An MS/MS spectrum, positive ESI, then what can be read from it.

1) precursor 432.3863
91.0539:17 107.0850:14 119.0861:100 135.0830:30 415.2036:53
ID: Low-mass fragments fit 119.0861 C9H11+, 107.0850 C8H11+, 91.0539 C7H7+. Commonly read as 91.0539 (benzyl or tropylium), though other structures fit. RT = 34.2 min

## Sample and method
Source given for the study: vinegar
Instrument: Agilent 5977B,  TripleTOF5600
Sample: material: commercial vinegar
Data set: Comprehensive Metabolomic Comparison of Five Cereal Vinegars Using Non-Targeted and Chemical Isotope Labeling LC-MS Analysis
